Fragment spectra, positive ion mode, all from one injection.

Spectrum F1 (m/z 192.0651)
128.049[13] "C9H6N+ (loss of CH2O2 + H2O)"
129.051[2]
132.043[4]
146.059[100] "C9H8NO+ (loss of CH2O2)"
147.064[17]
166.058[2]
174.053[22]
175.062[4]
188.097[2]
192.065[13] "C10H10NO3+ (precursor)"
Result: [M+H]+ of C10H9NO3, probably (2-oxo-2,3-dihydro-1H-indol-3-yl)acetic acid, O=C(O)CC1C(O)=Nc2ccccc21. Likely class: Indoles and derivatives. Estimated probability 0.78. Observed at 2.3 min.
Structure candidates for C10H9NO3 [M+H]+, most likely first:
  (2-oxo-2,3-dihydro-1H-indol-3-yl)acetic acid, O=C(O)CC1C(O)=Nc2ccccc21 (78%)
  4-hydroxy-1,2-dihydroquinoline-2-carboxylic acid, O=C(O)C1C=C(O)c2ccccc2N1 (3%)
  something else (19%)

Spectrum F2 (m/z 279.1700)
103.056[6]
105.043[2]
120.080[100] "C8H10N+"
121.083[12]
130.086[3]
132.101[9] "C6H14NO2+"
153.121[2]
164.072[2]
233.165[6]
279.170[13]
Result: Tentatively 2-[[(2S)-2-amino-3-phenylpropanoyl]amino]hexanoic acid, CCCCC(NC(=O)C(N)Cc1ccccc1)C(=O)O or a related isomer (C15H22N2O3, [M+H]+). Likely class: Carboxylic acids and derivatives. Estimated probability 0.52. Observed at 2.4 min.

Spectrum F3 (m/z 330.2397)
86.096[9] "C5H12N+"
110.073[9]
129.103[15]
171.147[100] "C9H19N2O+"
172.155[15]
173.128[40] "C8H17N2O2+"
199.143[79] "C10H19N2O2+"
201.120[17]
231.165[12]
314.095[16]
Result: Ion formula probably C16H32N3O4+. A better scan would help confirm this. Estimated probability 0.87. Observed at 2.4 min.
Structure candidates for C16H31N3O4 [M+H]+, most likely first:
  Ile-Val-Val, CCC(C)C(N)C(=O)NC(C(=O)NC(C(=O)O)C(C)C)C(C)C (32%)
  Leu-Val-Val, CC(C)CC(N)C(=O)NC(C(=O)NC(C(=O)O)C(C)C)C(C)C (7%)
  Val-Ile-Val, CCC(C)C(NC(=O)C(N)C(C)C)C(=O)NC(C(=O)O)C(C)C (7%)
  Val-Leu-Val, CC(C)CC(NC(=O)C(N)C(C)C)C(=O)NC(C(=O)O)C(C)C (3%)
  something else (51%)

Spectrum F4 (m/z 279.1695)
84.074[3]
86.094[11]
103.050[3]
117.071[3]
120.080[100] "C8H10N+"
121.084[15]
135.124[3]
144.108[3]
187.013[3]
233.163[6] "C14H21N2O+ (loss of CH2O2)"
Result: Tentatively H-Leu-Phe-OH, CC(C)CC(N)C(=O)NC(Cc1ccccc1)C(=O)O or a related isomer (C15H22N2O3, [M+H]+). Likely class: Carboxylic acids and derivatives. A better scan would help confirm this. Estimated probability 0.55. Observed at 2.5 min.
Structure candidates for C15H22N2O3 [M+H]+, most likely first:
  H-Leu-Phe-OH, CC(C)CC(N)C(=O)NC(Cc1ccccc1)C(=O)O (20%)
  H-Ile-Phe, CCC(C)C(N)C(=O)NC(Cc1ccccc1)C(=O)O (5%)
  something else (75%)

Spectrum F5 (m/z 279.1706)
86.097[18] "C5H12N+"
87.098[5]
103.054[7] "C8H7+"
120.080[100] "C8H10N+"
121.084[9]
132.103[6]
166.086[9] "C9H12NO2+"
233.158[5]
250.158[3]
279.170[74] "C15H23N2O3+ (precursor)"
Result: Likely formula C15H22N2O3 ([M+H]+, ion C15H23N2O3+). Likely class: Carboxylic acids and derivatives. A better scan would help confirm this. Estimated probability 0.82. Observed at 2.5 min.

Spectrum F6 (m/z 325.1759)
83.086[5] "C6H11+"
117.052[5]
124.074[17] "C7H10NO+"
126.090[12] "C7H12NO+"
136.075[54] "C8H10NO+"
164.071[100] "C9H10NO2+"
165.074[11]
180.098[6]
182.079[49]
183.081[11]
Result: Likely formula C16H24N2O5 ([M+H]+, ion C16H25N2O5+). A better scan would help confirm this. Estimated probability 0.73. Observed at 2.6 min.

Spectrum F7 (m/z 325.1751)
83.087[22]
126.091[100] "C7H12NO+"
134.103[15]
136.075[30] "C8H10NO+"
137.056[25] "C3H9N2O4+"
164.069[14] "C9H10NO2+"
182.057[12] "C9H10O4+•"
200.096[13]
261.728[14]
269.102[18]
Result: Ion formula probably C16H25N2O5+. A better scan would help confirm this. Estimated probability 0.71. Observed at 2.6 min.

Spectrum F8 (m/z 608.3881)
89.058[45] "C4H9O2+"
120.081[25]
133.086[100] "C6H13O3+"
177.113[86]
251.085[16]
314.007[12]
351.059[11]
415.263[11]
591.363[36]
592.363[11]
Result: Ion formula probably C26H58NO14+. Estimated probability 0.73. Observed at 2.6 min.

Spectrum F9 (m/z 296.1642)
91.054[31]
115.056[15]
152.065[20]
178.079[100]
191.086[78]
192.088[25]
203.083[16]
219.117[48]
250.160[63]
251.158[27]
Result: Likely formula C19H21NO2 ([M+H]+, ion C19H22NO2+). Observed at 2.6 min.

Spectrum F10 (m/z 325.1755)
126.093[14]
132.081[4] "C9H10N+"
136.076[77] "C8H10NO+"
137.075[11]
164.070[100] "C9H10NO2+"
165.072[11]
182.037[5]
182.081[63] "C9H12NO3+"
183.086[17]
279.075[4]
Result: Ion formula probably C16H25N2O5+. A better scan would help confirm this. Estimated probability 0.71. Observed at 2.6 min.

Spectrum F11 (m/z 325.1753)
86.095[7] "C5H12N+"
123.075[8] "C3H11N2O3+"
126.090[17] "C7H12NO+"
136.073[100]
164.070[55] "C9H10NO2+"
165.071[11]
182.080[48] "C9H12NO3+"
193.015[7]
219.088[9]
246.071[9]
Result: Likely formula C16H24N2O5 ([M+H]+, ion C16H25N2O5+). Estimated probability 0.77. Observed at 2.7 min.

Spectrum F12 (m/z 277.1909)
131.052[4]
137.059[16] "C8H9O2+"
145.063[3]
151.075[4] "C9H11O2+"
163.074[4] "C10H11O2+"
172.076[6]
204.105[4]
234.139[4]
246.148[11] "C15H20NO2+ (loss of CH5N)"
277.190[100] "C16H25N2O2+ (precursor)"
Result: Ion formula probably C16H25N2O2+. Estimated probability 0.53. Observed at 2.7 min.

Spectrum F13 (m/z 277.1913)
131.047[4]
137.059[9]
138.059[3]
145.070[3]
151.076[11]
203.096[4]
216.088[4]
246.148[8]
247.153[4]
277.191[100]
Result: Ion formula probably C16H25N2O2+. Observed at 2.7 min.

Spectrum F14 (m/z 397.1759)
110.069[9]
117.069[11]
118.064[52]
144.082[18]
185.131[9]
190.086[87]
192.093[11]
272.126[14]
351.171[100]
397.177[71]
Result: Neutral losses: CH2O2 to 351.171. Fragments with one fitting formula: 118.064 C8H8N+, 117.069 C9H9+. No confident formula. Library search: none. Observed at 2.7 min.

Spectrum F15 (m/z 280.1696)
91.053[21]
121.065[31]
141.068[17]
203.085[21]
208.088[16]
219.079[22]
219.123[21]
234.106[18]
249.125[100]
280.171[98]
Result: Fragments with one fitting formula: 121.065 C8H9O+. No confident formula. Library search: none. Observed at 2.8 min.

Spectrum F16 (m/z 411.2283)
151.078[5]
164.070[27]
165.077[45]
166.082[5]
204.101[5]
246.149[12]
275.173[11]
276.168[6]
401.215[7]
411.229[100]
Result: No confident formula. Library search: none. Observed at 2.8 min.

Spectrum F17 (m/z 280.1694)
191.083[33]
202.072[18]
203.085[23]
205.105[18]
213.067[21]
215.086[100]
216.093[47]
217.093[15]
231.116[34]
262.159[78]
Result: Composition C19H22NO+; not identified further. A better scan would help confirm this. Much of the strong signal is not assigned to this ion. Observed at 2.8 min.

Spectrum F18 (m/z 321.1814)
108.080[24] "C7H10N+"
126.092[22]
150.092[34] "C9H12NO+"
168.102[100] "C9H14NO2+"
178.085[47] "C10H12NO2+"
196.096[47] "C10H14NO3+"
275.175[49] "C16H23N2O2+ (loss of CH2O2)"
293.188[44]
303.171[87] "C17H23N2O3+ (loss of H2O)"
321.182[69] "C17H25N2O4+ (precursor)"
Result: Likely formula C17H24N2O4 ([M+H]+, ion C17H25N2O4+). Estimated probability 0.90. Observed at 2.8 min.

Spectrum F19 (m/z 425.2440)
118.065[4] "C8H8N+"
146.058[10] "C9H8NO+"
148.076[4]
151.075[7] "C9H11O2+"
164.071[46] "C9H10NO2+"
165.078[69] "C9H11NO2+•"
166.082[7]
177.090[4] "C11H13O2+"
260.167[10]
425.243[100] "C25H33N2O4+ (precursor)"
Result: Ion formula probably C25H33N2O4+. Estimated probability 0.70. Observed at 2.9 min.

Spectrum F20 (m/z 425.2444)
118.065[5] "C8H8N+"
146.060[15] "C9H8NO+"
148.083[3]
151.071[7] "C4H11N2O4+"
164.070[58] "C9H10NO2+"
165.078[95] "C9H11NO2+•"
166.080[8]
177.092[3]
260.165[9]
425.243[100] "C25H33N2O4+ (precursor)"
Result: Ion formula probably C25H33N2O4+. Estimated probability 0.70. Observed at 2.9 min.

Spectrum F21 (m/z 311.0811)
108.042[30]
126.092[6]
154.061[16] "C6H8N3O2+ from *Nc1cc(OC)nc(OC)n1"
156.011[30] "C6H6NO2S+ from *S(=O)(=O)c1ccc(N)cc1"
156.078[43]
170.103[6]
173.057[6] "C9H7N3O+•"
217.059[6] "C11H9N2O3+ (loss of CH6N2OS)"
245.102[6] "C12H13N4O2+ (loss of H2O2S)"
311.080[100] "C12H15N4O4S+ (precursor)"
Result: [M+H]+ of C12H14N4O4S, probably Sulfadimethoxine, COc1cc(NS(=O)(=O)c2ccc(N)cc2)nc(OC)n1. Estimated probability 0.78. Observed at 2.9 min.
Structure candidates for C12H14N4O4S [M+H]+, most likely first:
  Sulfadimethoxine, COc1cc(NS(=O)(=O)c2ccc(N)cc2)nc(OC)n1 (78%)
  Sulfadoxine, COc1ncnc(NS(=O)(=O)c2ccc(N)cc2)c1OC (8%)
  sulphamoprine, COc1cc(OC)nc(NS(=O)(=O)c2ccc(N)cc2)n1 (7%)
  something else (7%)

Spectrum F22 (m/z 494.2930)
166.084[3]
259.094[6] "C15H15O4+"
260.253[3]
396.327[69] "C27H42NO+ (loss of H2O4S)"
397.329[19]
398.331[6]
414.337[100] "C27H44NO2+ (loss of SO3)"
415.340[37]
492.273[3]
494.293[44] "C27H44NO5S+ (precursor)"
Result: Likely formula C27H43NO5S ([M+H]+, ion C27H44NO5S+). Estimated probability 0.79. Observed at 2.9 min.

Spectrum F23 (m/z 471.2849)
151.075[11] "C9H11O2+"
166.062[25] "C9H10O3+•"
181.085[59] "C10H13O3+"
182.089[13]
291.205[13] "C17H27N2O2+"
303.204[14] "C18H27N2O2+"
317.225[16] "C24H29+"
345.145[53] "C18H21N2O5+"
346.159[13]
471.286[100] "C27H39N2O5+ (precursor)"
Result: Ion formula probably C27H39N2O5+. Estimated probability 0.58. Observed at 3.0 min.
Structure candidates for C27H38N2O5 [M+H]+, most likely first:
  CCCC(C#N)(CCCN(C)CCc1cc(O)c(OC)c(OC)c1)c1ccc(OC)c(OC)c1 (in silico) (11%)
  something else (89%)

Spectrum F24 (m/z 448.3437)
84.078[7]
128.068[9]
135.113[10]
161.126[10]
196.127[7]
227.118[7]
428.320[13]
429.325[13]
430.330[100] "C27H44NO3+ (loss of H2O)"
431.332[10]
Result: Composition C27H46NO4+; not identified further. Likely class: Steroids and steroid derivatives. A better scan would help confirm this. Estimated probability 0.98. Observed at 3.0 min.

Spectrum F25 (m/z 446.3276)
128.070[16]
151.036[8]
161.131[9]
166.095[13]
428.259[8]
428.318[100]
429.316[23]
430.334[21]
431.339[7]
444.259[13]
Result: Composition C27H44NO4+; not identified further. A better scan would help confirm this. Observed at 3.0 min.

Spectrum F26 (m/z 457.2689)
121.065[7] "C8H9O+"
149.058[8] "C9H9O2+"
151.075[12] "C9H11O2+"
153.087[7] "C4H13N2O4+"
166.062[12] "C9H10O3+•"
181.085[100] "C10H13O3+"
277.192[7] "C21H25+"
439.260[55] "C26H35N2O4+ (loss of H2O)"
440.262[11]
457.270[79] "C26H37N2O5+ (precursor)"
Result: Likely formula C26H36N2O5 ([M+H]+, ion C26H37N2O5+). Likely class: Benzene and substituted derivatives. Estimated probability 0.83. Observed at 3.0 min.

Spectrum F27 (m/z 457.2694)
121.064[2] "C8H9O+"
149.060[3] "C9H9O2+"
163.075[3] "C10H11O2+"
166.063[2]
181.086[43] "C10H13O3+"
182.089[3]
277.188[4] "C16H25N2O2+"
439.259[45] "C26H35N2O4+ (loss of H2O)"
440.263[9]
457.270[100] "C26H37N2O5+ (precursor)"
Result: Likely formula C26H36N2O5 ([M+H]+, ion C26H37N2O5+). Likely class: Benzene and substituted derivatives. Estimated probability 0.84. Observed at 3.0 min.

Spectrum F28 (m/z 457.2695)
138.074[2]
151.073[3]
166.062[6] "C9H10O3+•"
181.086[59] "C10H13O3+"
182.089[8]
260.168[2]
277.194[5] "C21H25+"
439.259[40] "C26H35N2O4+ (loss of H2O)"
440.267[9] "C26H36N2O4+•"
457.270[100] "C26H37N2O5+ (precursor)"
Result: Likely formula C26H36N2O5 ([M+H]+, ion C26H37N2O5+). Likely class: Benzene and substituted derivatives. Estimated probability 0.82. Observed at 3.0 min.

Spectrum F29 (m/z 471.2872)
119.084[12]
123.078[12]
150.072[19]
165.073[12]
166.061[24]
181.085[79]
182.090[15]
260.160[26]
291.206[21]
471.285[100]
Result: No confident formula. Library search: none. Observed at 3.0 min.

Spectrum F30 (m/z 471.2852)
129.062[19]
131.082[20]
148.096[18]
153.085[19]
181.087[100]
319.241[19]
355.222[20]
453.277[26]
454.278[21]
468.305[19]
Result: Fragments with one fitting formula: 148.096 C6H14NO3+. No confident formula. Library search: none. Observed at 3.1 min.

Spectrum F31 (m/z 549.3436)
197.107[5] "C13H13N2+"
225.137[10] "C15H17N2+"
299.175[38] "C18H23N2O2+"
300.181[40] "C18H24N2O2+•"
301.184[10]
424.261[7] "C30H34NO+"
425.267[14] "C27H37O4+"
426.267[5] "C29H34N2O+•"
547.325[14]
549.343[100] "C32H45N4O4+ (precursor)"
Result: Likely formula C32H44N4O4 ([M+H]+, ion C32H45N4O4+). Likely class: Tetrapyrroles and derivatives. A better scan would help confirm this. Estimated probability 0.88. Observed at 3.1 min.

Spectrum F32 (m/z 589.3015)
299.137[96] "C17H19N2O3+"
333.183[33] "C23H25O2+"
346.189[55] "C22H24N3O+"
348.203[34] "C19H28N2O4+•"
406.209[56] "C24H28N3O3+"
464.219[77]
465.220[53]
466.232[100] "C26H32N3O5+"
467.232[36]
589.301[85] "C33H41N4O6+ (precursor)"
Result: Ion formula probably C33H41N4O6+. Likely class: Tetrapyrroles and derivatives. Estimated probability 0.53. Observed at 3.1 min.
Structure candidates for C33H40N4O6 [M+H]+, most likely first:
  C=CC1=C(C)C(CC2=NC(=Cc3[nH]c(CC4NC(=O)C(C)=C4CC)c(C)c3CCC(=O)O)C(CCC(=O)O)=C2C)NC1=O (39%)
  something else (61%)

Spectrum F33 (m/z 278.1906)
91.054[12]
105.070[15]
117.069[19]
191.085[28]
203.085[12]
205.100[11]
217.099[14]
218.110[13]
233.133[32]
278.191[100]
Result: Neutral losses: C2H7N to 233.133. Fragments with one fitting formula: 105.070 C8H9+, 91.054 C7H7+. Possible markers: 91.054 (benzyl or tropylium). No confident formula. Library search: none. Observed at 3.2 min.

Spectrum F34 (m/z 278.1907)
91.053[23] "C7H7+"
105.068[13]
117.070[16] "C9H9+"
178.074[18]
191.085[58] "C15H11+ (loss of C5H13N)"
203.086[19]
218.109[17] "C17H14+•"
233.132[36] "C18H17+ (loss of C2H7N)"
234.135[15]
278.189[100] "C20H24N+ (precursor)"
Result: Composition C20H24N+; not identified further. A better scan would help confirm this. Estimated probability 0.98. Observed at 3.2 min.

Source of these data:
Organism or sample type: Homo sapiens
Mass spectrometer: maXis
Method: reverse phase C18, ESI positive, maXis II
Material: feces
Clinical group: liver cirrhosis
Extract: methanol-water (1:1)
Data set: twin study
Tags: fecal, NAFLD, twins
